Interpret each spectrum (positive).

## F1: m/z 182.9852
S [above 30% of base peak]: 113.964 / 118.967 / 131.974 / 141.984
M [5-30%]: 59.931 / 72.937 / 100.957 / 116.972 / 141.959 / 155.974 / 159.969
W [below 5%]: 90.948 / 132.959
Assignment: Reads as inorganic or metal-containing ion. Retention 6.6 min.

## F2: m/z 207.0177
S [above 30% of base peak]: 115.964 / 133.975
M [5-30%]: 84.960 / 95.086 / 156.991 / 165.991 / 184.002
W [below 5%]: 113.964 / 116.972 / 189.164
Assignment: Reads as inorganic or metal-containing ion. Retention 6.6 min.

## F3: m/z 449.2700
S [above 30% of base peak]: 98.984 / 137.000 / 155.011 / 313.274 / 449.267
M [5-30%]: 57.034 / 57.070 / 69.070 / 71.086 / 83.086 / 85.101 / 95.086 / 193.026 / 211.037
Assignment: Fragments with one fitting formula: 95.086 C7H11+, 83.086 C6H11+, 71.086 C5H11+, 57.070 C4H9+, 57.034 C3H5O+. No confident formula. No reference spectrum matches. Retention 6.6 min.

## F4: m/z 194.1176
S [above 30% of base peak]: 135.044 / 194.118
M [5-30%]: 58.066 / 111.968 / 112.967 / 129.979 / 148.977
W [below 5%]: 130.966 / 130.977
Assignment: Precursor loses C3H9N to 135.044. C11H16NO2+; most likely C11H16NO2 as [M]+. No structure assigned. Retention 6.6 min.
Chance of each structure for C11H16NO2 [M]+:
  (4-carboxyphenyl)methyl-trimethylazanium, C[N+](C)(C)Cc1ccc(C(=O)O)cc1: 0.51
  other: 0.49

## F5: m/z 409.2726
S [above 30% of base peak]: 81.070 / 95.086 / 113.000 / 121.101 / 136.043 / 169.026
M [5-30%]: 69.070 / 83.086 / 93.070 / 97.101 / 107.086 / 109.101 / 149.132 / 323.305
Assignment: C20H42O6P+; most likely C20H41O6P as [M+H]+. No structure assigned. Retention 6.6 min.
Chance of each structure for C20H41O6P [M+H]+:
  CCCCCCCCCCCCCCCC1OCC(COP(=O)(O)OC)O1 (in silico): 0.19
  other: 0.81

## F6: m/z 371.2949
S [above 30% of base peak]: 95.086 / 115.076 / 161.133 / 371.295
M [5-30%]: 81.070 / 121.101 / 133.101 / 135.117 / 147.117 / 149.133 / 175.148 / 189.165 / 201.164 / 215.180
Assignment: Likely Methyl Deoxycholate, COC(=O)CCC(C)C1CCC2C3CCC4CC(O)CCC4(C)C3CC(O)C12C or a close isomer (C25H42O4, [M+H-2H2O]+). Class: Steroids and steroid derivatives. Retention 6.6 min.
Chance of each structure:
  Methyl Deoxycholate, COC(=O)CCC(C)C1CCC2C3CCC4CC(O)CCC4(C)C3CC(O)C12C as [M+H-2H2O]+: 0.48
  COC(=O)CCC(C)C1CCC2C3C(O)CC4CC(O)CCC4(C)C3CCC12C as [M+H-2H2O]+: 0.06
  COC(=O)CCC(C)C1CCC2C3CCC4C=CCCC4(C)C3CC(O)C12C as [M+H-H2O]+: 0.05
  COC(=O)CCC(C)C1CCC2C3CCC4CC(O)CCC4(C)C3C(O)CC12C as [M+H-2H2O]+: 0.05
  CC(CCC(=O)O)C1(C)CCC2C3C(O)CC4CC(O)CCC4(C)C3CCC21C as [M+H-2H2O]+: 0.03
  other: 0.33

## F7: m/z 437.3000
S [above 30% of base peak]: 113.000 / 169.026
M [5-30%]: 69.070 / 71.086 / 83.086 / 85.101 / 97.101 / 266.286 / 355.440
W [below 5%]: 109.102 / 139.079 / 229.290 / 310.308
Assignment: Fragments with one fitting formula: 97.101 C7H13+, 85.101 C6H13+, 83.086 C6H11+, 71.086 C5H11+, 69.070 C5H9+. No confident formula. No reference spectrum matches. Retention 6.6 min.

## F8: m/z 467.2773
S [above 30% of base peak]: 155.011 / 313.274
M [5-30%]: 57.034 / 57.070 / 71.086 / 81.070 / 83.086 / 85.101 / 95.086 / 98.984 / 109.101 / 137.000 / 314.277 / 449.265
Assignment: Ion formula probably C22H44O8P+. Retention 6.6 min.

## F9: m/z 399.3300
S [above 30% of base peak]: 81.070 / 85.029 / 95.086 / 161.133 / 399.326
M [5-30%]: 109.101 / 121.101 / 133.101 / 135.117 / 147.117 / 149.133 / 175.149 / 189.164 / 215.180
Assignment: Fragments with one fitting formula: 161.133 C12H17+, 135.117 C10H15+, 95.086 C7H11+, 85.029 C4H5O2+, 81.070 C6H9+. Ranked ion formulas (unconfirmed): C24H47O2S+ 0.12. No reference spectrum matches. Retention 6.6 min.

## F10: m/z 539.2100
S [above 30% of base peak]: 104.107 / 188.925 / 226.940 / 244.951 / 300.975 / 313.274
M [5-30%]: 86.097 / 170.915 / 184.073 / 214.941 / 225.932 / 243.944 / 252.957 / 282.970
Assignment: Fragments with one fitting formula: 104.107 C5H14NO+, 86.097 C5H12N+. No confident formula. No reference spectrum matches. Retention 6.7 min.

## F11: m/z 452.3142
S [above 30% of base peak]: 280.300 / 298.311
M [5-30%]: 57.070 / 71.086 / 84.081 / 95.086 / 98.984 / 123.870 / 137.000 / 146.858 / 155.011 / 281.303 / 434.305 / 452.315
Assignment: Precursor loses H2O to 434.305. A weak lead: LPE O-17:1, C22H46NO6P, [M+H]+. Retention 6.7 min.

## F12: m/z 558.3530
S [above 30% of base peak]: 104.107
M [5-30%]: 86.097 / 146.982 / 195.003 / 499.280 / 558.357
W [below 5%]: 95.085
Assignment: Precursor loses C3H9N to 499.280. A weak lead: LPC 19:1, C27H54NO7P, [M+Na]+. Retention 6.7 min.

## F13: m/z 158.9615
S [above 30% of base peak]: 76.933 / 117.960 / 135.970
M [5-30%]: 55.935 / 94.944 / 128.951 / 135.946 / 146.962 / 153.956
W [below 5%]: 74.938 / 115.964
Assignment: Reads as inorganic or metal-containing ion. Retention 6.7 min.

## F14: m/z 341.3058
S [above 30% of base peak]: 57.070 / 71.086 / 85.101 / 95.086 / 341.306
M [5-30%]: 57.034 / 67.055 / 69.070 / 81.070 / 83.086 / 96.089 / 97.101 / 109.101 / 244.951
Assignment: Likely the lipid MG 18:0 (C21H42O4, [M+H-H2O]+). Retention 6.7 min.

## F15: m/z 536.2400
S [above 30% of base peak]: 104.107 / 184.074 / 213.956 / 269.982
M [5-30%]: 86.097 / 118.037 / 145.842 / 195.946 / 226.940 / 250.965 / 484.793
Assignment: Fragments with one fitting formula: 104.107 C5H14NO+, 86.097 C5H12N+. No confident formula. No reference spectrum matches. Retention 6.8 min.

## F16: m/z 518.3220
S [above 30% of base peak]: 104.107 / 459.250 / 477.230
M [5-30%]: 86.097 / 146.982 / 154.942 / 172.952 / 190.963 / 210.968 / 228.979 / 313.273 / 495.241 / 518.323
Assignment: Precursor loses C3H9N to 459.250. A weak lead: LPC 16:0, C24H50NO7P, [M+Na]+. Retention 6.8 min.

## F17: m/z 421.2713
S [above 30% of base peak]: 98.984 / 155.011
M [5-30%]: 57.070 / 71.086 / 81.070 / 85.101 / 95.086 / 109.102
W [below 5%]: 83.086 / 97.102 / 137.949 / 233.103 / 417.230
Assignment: Ion formula probably C21H42O6P+. Retention 6.8 min.
Chance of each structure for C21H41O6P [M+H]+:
  CPA(18:0/0:0), CCCCCCCCCCCCCCCCCC(=O)OCC1COP(=O)(O)O1: 0.41
  other: 0.59

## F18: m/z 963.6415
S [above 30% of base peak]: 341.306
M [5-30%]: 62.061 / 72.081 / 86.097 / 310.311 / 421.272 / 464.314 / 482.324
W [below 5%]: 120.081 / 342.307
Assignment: Ion formula probably C46H97N2O14P2+. Retention 6.8 min.

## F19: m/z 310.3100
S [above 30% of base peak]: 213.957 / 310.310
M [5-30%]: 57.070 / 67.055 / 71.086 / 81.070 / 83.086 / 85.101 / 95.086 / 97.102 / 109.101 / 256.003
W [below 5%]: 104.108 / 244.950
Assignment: Ion formula probably C20H40NO+. This scan alone may not settle the call. Retention 6.8 min.

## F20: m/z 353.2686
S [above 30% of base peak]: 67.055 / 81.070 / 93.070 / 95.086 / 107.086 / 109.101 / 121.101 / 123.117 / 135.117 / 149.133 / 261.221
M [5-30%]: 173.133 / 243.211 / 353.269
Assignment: A weak lead: MG 18:3, C21H36O4, [M+H]+. Retention 6.9 min.

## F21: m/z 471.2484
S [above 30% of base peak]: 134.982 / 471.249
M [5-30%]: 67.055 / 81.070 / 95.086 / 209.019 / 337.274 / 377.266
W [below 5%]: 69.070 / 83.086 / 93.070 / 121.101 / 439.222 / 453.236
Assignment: [M+Na]+ of C22H41O7P; a weak lead is CCCCCC=CCC=CCCCCCCCC(=O)OCC(O)COP(=O)(O)OC or something close to it. Class: Glycerophospholipids. Retention 6.9 min.
Chance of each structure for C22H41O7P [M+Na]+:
  CCCCCC=CCC=CCCCCCCCC(=O)OCC(O)COP(=O)(O)OC: 0.43
  CCCCCC=CCC=CCCCCCCCC(=O)OC(CO)COP(=O)(O)OC (in silico): 0.06
  other: 0.51

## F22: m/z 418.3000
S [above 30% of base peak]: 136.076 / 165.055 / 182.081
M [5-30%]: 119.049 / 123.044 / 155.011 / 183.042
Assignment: Fragments with one fitting formula: 136.076 C8H10NO+, 123.044 C7H7O2+. Ranked ion formulas (unconfirmed): C22H44NO4S+ 0.11. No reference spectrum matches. Retention 6.9 min.

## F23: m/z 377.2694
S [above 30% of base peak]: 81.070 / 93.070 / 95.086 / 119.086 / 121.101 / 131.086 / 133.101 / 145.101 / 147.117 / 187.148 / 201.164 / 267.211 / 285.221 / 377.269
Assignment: Likely the lipid MG 20:5 (C23H36O4, [M+H]+). Retention 6.9 min.

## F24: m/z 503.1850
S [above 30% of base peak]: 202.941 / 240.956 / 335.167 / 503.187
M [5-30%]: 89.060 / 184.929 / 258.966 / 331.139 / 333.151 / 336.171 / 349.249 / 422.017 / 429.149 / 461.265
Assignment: Fragments with one fitting formula: 89.060 C4H9O2+. No confident formula. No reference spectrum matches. Retention 6.9 min.

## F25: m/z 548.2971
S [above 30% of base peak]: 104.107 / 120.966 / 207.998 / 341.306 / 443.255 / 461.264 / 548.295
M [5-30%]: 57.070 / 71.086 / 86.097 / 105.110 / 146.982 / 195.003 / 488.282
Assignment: A weak lead: LPS 18:0, C24H48NO9P, [M+Na]+. Retention 6.9 min.

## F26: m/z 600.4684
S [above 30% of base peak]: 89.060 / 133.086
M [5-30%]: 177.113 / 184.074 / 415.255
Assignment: Likely Polidocanol, CCCCCCCCCCCCOCCOCCOCCOCCOCCOCCOCCOCCOCCO or a close isomer (C30H62O10, [M+NH4]+). Class: Organooxygen compounds. Retention 6.9 min.
Chance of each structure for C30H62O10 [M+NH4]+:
  Polidocanol, CCCCCCCCCCCCOCCOCCOCCOCCOCCOCCOCCOCCOCCO: 0.87
  other: 0.13

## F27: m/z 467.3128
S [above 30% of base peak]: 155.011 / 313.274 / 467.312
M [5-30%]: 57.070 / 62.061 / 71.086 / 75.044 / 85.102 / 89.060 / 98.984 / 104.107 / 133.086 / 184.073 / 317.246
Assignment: Ion formula probably C28H44NaO4+. This scan alone may not settle the call. Retention 6.9 min.

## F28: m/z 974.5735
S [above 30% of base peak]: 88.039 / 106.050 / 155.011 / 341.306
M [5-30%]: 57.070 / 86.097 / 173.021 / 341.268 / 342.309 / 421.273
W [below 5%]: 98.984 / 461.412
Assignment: Fragments with one fitting formula: 106.050 C3H8NO3+, 88.039 C3H6NO2+, 86.097 C5H12N+, 57.070 C4H9+. No confident formula. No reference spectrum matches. Retention 6.9 min.

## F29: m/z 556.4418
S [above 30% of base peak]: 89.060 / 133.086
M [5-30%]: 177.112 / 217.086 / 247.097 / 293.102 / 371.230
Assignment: Likely Octaethylene glycol monododecyl ether, CCCCCCCCCCCCOCCOCCOCCOCCOCCOCCOCCOCCO or a close isomer (C28H58O9, [M+NH4]+). Retention 6.9 min.
Chance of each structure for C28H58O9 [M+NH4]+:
  Octaethylene glycol monododecyl ether, CCCCCCCCCCCCOCCOCCOCCOCCOCCOCCOCCOCCO: 0.72
  other: 0.28

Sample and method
Organism: Mus musculus
Acquired on: Q Exactive
This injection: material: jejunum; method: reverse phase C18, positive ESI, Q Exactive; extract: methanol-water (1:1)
Project: ABX 3D Mouse Plates 1-16
